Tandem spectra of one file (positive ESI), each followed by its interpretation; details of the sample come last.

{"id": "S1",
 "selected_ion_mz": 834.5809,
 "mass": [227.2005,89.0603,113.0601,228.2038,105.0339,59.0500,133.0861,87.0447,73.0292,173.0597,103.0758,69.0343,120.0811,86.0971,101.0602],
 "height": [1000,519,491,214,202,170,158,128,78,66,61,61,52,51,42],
 "ann": ["C14H27O2+","C4H9O2+","C6H9O2+","","C7H5O+","C3H7O+","","C4H7O2+","C3H5O2+","","C5H11O2+","C4H5O+","","","C5H9O2+"]}
[M+NH4]+ of C40H80O16; probably CCCCCCCCCCCC(=O)OCCOCCOCCOCCOCCOCCOCCOCCOCCOCCOCCOCCOCCOCCO or a near isomer. Observed at 28.2 min.
Candidates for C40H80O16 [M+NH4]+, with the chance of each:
  CCCCCCCCCCCC(=O)OCCOCCOCCOCCOCCOCCOCCOCCOCCOCCOCCOCCOCCOCCO 0.71
  none of these 0.29

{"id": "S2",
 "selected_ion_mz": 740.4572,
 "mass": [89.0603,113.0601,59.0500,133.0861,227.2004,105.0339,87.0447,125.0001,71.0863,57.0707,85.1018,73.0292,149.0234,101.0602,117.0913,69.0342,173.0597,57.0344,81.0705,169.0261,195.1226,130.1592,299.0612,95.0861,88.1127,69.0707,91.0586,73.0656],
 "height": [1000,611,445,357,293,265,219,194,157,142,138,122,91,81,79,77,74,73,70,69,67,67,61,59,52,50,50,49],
 "ann": ["C4H9O2+","C6H9O2+","C3H7O+","","C14H27O2+","C7H5O+","C4H7O2+","C4H6KO2+","C5H11+","C4H9+","C6H13+","C3H5O2+","","C5H9O2+","C6H13O2+","C4H5O+","","C3H5O+","C6H9+","C6H10KO3+","C8H19O5+","C8H20N+","","C7H11+","C5H14N+","C5H9+","","C4H9O+"]}
Tentative composition C34H71KNO13+. This ion alone may not settle the call. Observed at 28.2 min.

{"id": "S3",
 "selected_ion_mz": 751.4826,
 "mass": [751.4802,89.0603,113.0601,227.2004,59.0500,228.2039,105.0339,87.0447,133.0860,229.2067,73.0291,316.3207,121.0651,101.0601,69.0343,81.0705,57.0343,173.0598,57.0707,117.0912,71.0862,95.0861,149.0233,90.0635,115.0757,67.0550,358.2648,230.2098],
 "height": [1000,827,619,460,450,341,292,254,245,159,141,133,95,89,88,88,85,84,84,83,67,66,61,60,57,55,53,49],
 "ann": ["C36H72NaO14+ precursor","C4H9O2+","C6H9O2+","C14H27O2+","C3H7O+","","C7H5O+","C4H7O2+","","","C3H5O2+","","C8H9O+","C5H9O2+","C4H5O+","C6H9+","C3H5O+","","C4H9+","C6H13O2+","C5H11+","C7H11+","","","C6H11O2+","C5H7+","",""]}
[M+Na]+ of C36H72O14; a weak lead is CCCCCCCCCCCC(=O)OCCOCCOCCOCCOCCOCCOCCOCCOCCOCCOCCOCCO or something close to it. This ion alone may not settle the call. Observed at 28.3 min.

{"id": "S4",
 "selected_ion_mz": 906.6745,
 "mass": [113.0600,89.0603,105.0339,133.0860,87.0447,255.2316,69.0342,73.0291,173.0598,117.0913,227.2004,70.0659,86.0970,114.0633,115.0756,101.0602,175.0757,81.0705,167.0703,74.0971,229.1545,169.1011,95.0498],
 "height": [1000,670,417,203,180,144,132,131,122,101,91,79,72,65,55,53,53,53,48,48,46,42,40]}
Low-mass fragments fit 89.0603 C4H9O2+, 87.0447 C4H7O2+, 86.0970 C5H12N+, 73.0291 C3H5O2+, 70.0659 C4H8N+. Possible markers: 89.0603 (polyethylene glycol unit). Observed at 28.5 min.

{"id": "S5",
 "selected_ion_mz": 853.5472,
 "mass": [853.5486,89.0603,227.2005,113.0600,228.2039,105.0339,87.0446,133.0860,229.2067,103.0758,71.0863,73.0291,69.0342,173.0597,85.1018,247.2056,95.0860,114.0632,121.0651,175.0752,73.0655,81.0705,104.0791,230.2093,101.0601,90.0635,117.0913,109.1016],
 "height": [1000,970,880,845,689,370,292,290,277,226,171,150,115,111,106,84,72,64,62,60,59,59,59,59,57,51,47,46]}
Low-mass fragments fit 89.0603 C4H9O2+, 87.0446 C4H7O2+, 85.1018 C6H13+, 81.0705 C6H9+, 73.0291 C3H5O2+, 71.0863 C5H11+. Possible markers: 89.0603 (polyethylene glycol unit). Observed at 28.5 min.

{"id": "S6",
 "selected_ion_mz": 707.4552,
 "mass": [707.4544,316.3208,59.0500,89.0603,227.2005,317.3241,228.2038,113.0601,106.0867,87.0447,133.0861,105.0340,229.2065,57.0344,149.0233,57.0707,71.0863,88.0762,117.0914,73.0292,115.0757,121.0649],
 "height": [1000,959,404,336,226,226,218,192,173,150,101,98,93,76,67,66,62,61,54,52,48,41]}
Tentative composition C34H68NaO13+. This ion alone may not settle the call. Observed at 28.4 min.

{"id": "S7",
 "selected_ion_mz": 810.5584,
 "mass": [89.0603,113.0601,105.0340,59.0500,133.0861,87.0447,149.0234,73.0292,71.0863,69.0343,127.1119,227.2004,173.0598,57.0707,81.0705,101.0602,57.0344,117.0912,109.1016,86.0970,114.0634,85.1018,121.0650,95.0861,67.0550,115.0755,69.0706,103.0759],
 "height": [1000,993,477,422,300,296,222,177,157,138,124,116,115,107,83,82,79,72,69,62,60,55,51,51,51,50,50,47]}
Low-mass fragments fit 89.0603 C4H9O2+, 87.0447 C4H7O2+, 86.0970 C5H12N+, 85.1018 C6H13+, 81.0705 C6H9+, 73.0292 C3H5O2+, 71.0863 C5H11+, 67.0550 C5H7+, 59.0500 C3H7O+, 57.0707 C4H9+, 57.0344 C3H5O+. Possible markers: 89.0603 (polyethylene glycol unit). Observed at 28.4 min.

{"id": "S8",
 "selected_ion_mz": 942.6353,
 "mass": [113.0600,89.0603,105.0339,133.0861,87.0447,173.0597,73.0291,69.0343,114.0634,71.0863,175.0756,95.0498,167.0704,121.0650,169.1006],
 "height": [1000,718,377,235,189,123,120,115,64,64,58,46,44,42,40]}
Low-mass fragments fit 89.0603 C4H9O2+, 87.0447 C4H7O2+, 73.0291 C3H5O2+, 71.0863 C5H11+. Possible markers: 89.0603 (polyethylene glycol unit). Observed at 28.5 min.

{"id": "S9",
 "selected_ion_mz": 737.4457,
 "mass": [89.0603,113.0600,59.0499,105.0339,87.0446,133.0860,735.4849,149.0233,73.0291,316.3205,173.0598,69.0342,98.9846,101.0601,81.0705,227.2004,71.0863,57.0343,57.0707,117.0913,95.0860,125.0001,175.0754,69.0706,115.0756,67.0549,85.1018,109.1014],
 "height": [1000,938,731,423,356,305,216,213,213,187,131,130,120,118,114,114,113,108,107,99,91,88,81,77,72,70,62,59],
 "ann": ["C4H9O2+","C6H9O2+","C3H7O+","C7H5O+","C4H7O2+","","","","C3H5O2+","","","C4H5O+","C2H4KO2+","C5H9O2+","C6H9+","C14H27O2+","C5H11+","C3H5O+","C4H9+","C6H13O2+","C7H11+","C4H6KO2+","C11H11O2+","C5H9+","C6H11O2+","C5H7+","C6H13+","C8H13+"]}
C35H70KO13+; most likely C35H70O13 as [M+K]+. No structure assigned. This ion alone may not settle the call. Observed at 28.4 min.

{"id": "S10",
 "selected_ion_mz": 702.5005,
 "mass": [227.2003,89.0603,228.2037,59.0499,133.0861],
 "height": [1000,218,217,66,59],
 "ann": ["C14H27O2+","C4H9O2+","","C3H7O+",""]}
[M+NH4]+ of C34H68O13; a weak lead is CCCCCCCCCCCC(=O)OCCOCCOCCOCCOCCOCCOCCOCCOCCOCCOCCO or something close to it. Observed at 28.3 min.
Candidates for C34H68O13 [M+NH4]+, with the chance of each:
  CCCCCCCCCCCC(=O)OCCOCCOCCOCCOCCOCCOCCOCCOCCOCCOCCO 0.69
  none of these 0.31

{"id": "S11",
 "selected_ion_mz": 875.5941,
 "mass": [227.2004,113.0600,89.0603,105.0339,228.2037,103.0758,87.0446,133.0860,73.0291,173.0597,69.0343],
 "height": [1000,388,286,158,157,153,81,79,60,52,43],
 "ann": ["C14H27O2+","C6H9O2+","C4H9O2+","C7H5O+","","C5H11O2+","C4H7O2+","","C3H5O2+","","C4H5O+"]}
Tentative composition C43H87O17+. This ion alone may not settle the call. Observed at 28.4 min.

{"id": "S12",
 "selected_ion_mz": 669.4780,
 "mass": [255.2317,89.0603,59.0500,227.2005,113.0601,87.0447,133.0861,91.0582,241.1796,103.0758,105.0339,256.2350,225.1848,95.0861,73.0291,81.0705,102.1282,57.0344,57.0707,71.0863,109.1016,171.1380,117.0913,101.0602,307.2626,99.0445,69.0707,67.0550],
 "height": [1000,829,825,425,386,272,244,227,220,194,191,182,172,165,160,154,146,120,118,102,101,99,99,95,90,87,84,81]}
Low-mass fragments fit 102.1282 C6H16N+, 89.0603 C4H9O2+, 87.0447 C4H7O2+, 81.0705 C6H9+, 73.0291 C3H5O2+, 71.0863 C5H11+, 69.0707 C5H9+, 67.0550 C5H7+, 59.0500 C3H7O+, 57.0707 C4H9+, 57.0344 C3H5O+. Possible markers: 89.0603 (polyethylene glycol unit). Observed at 28.3 min.

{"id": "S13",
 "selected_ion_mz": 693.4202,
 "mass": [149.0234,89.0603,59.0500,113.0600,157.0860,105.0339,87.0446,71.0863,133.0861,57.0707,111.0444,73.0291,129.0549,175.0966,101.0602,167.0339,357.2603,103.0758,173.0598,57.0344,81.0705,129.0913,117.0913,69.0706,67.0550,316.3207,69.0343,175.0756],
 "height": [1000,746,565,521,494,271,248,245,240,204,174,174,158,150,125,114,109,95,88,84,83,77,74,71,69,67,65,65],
 "ann": ["","C4H9O2+","C3H7O+","C6H9O2+","C8H13O3+","C7H5O+","C4H7O2+","C5H11+","","C4H9+","C6H7O2+","C3H5O2+","C6H9O3+","C8H15O4+","C5H9O2+","C8H7O4+","","C5H11O2+","","C3H5O+","C6H9+","C7H13O2+","C6H13O2+","C5H9+","C5H7+","","C4H5O+","C11H11O2+"]}
[M+K]+ of C33H66O12; a weak lead is CCCCCCCCCCCC(=O)OCCOCCOCCOCCOCCOCCOCCOCCOCCOCCOC or something close to it. This ion alone may not settle the call. Observed at 28.3 min.

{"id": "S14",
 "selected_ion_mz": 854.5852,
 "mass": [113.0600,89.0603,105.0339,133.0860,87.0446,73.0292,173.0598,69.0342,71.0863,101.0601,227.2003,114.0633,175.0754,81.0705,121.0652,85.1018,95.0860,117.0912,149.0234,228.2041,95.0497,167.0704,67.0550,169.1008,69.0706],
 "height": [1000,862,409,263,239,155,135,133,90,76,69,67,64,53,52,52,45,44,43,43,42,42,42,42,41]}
Low-mass fragments fit 89.0603 C4H9O2+, 87.0446 C4H7O2+, 85.1018 C6H13+, 81.0705 C6H9+, 73.0292 C3H5O2+, 71.0863 C5H11+. Possible markers: 89.0603 (polyethylene glycol unit). Observed at 28.4 min.

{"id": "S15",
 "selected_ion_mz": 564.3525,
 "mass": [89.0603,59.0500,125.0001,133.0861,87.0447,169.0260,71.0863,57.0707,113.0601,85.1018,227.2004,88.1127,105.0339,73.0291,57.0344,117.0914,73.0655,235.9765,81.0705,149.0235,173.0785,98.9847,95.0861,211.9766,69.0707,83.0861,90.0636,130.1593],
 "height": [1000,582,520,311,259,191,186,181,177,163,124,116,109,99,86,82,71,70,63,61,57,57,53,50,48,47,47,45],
 "ann": ["C4H9O2+","C3H7O+","C2H6O4P+","","C4H7O2+","C4H10O5P+","C5H11+","C4H9+","C6H9O2+","C6H13+","C14H27O2+","","C7H5O+","C3H5O2+","C3H5O+","C6H13O2+","C4H9O+","","C6H9+","","","H4O4P+","C7H11+","","C5H9+","C6H11+","",""]}
C24H55NO11P+; most likely C24H51O11P as [M+NH4]+. No structure assigned. Observed at 28.2 min.
Candidates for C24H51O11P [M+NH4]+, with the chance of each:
  CCCCCCCCCCOCCOCCOCCOCCOCCOCCOCCOP(=O)(O)O (in silico) 0.17
  none of these 0.83

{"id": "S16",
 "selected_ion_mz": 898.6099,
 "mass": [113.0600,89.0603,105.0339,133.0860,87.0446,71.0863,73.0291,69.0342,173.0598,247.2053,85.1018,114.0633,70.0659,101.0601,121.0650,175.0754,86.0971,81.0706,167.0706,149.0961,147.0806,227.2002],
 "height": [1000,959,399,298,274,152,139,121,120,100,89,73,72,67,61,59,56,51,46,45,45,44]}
Low-mass fragments fit 89.0603 C4H9O2+, 87.0446 C4H7O2+, 86.0971 C5H12N+, 85.1018 C6H13+, 81.0706 C6H9+, 73.0291 C3H5O2+, 71.0863 C5H11+, 70.0659 C4H8N+. Possible markers: 89.0603 (polyethylene glycol unit). Observed at 28.5 min.

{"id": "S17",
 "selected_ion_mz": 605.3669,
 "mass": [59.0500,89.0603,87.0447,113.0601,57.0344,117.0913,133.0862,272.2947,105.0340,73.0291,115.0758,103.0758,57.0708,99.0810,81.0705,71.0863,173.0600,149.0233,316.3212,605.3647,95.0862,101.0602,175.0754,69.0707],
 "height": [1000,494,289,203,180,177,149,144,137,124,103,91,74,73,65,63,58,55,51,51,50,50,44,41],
 "ann": ["C3H7O+","C4H9O2+","C4H7O2+","C6H9O2+","C3H5O+","C6H13O2+","","","C7H5O+","C3H5O2+","C6H11O2+","C5H11O2+","C4H9+","C6H11O+","C6H9+","C5H11+","","","","C29H58KO10+ precursor","C7H11+","C5H9O2+","C11H11O2+","C5H9+"]}
[M+K]+ of C29H58O10; a weak lead is CCCCCCCCCCCC(=O)OCCOCCOCCOCCOCCOCCOCCOCCOC or something close to it. This ion alone may not settle the call. Observed at 28.4 min.

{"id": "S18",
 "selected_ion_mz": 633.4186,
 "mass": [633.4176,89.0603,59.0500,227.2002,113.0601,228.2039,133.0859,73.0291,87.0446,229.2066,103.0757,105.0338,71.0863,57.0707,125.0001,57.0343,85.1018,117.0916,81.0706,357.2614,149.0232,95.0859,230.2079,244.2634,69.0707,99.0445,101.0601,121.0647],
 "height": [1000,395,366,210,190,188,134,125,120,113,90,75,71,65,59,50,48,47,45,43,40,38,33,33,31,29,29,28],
 "ann": ["C31H62NaO11+ precursor","C4H9O2+","C3H7O+","C14H27O2+","C6H9O2+","","","C3H5O2+","C4H7O2+","","C5H11O2+","C7H5O+","C5H11+","C4H9+","","C3H5O+","C6H13+","C6H13O2+","C6H9+","","","C7H11+","","","C5H9+","C5H7O2+","C5H9O2+","C8H9O+"]}
[M+Na]+ of C31H62O11; a weak lead is CCCCCCCCCCCC(=O)OCCOCCOCCOCCOCCOCCOCCOCCOCCOC or something close to it. This ion alone may not settle the call. Observed at 28.3 min.

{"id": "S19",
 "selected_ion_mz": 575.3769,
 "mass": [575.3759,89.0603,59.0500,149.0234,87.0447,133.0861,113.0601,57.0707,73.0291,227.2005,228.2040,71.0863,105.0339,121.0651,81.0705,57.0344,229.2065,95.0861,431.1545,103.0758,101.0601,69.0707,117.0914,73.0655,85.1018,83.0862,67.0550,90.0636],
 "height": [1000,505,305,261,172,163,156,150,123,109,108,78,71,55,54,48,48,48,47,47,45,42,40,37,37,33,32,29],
 "ann": ["C28H56NaO10+ precursor","C4H9O2+","C3H7O+","","C4H7O2+","","C6H9O2+","C4H9+","C3H5O2+","C14H27O2+","","C5H11+","C7H5O+","C8H9O+","C6H9+","C3H5O+","","C7H11+","","C5H11O2+","C5H9O2+","C5H9+","C6H13O2+","C4H9O+","C6H13+","C6H11+","C5H7+",""]}
C28H56NaO10+; most likely C28H56O10 as [M+Na]+. No structure assigned. Observed at 28.2 min.
Candidates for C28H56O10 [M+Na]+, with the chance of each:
  CCCCCCCCCCCC(=O)OCCOCCOCCOCCOCCOCCOCCOCCO 0.16
  none of these 0.84

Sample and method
Organism: Theonella swinhoei
MS platform: Q Exactive
Run details: strain: yellow chemotype
Study: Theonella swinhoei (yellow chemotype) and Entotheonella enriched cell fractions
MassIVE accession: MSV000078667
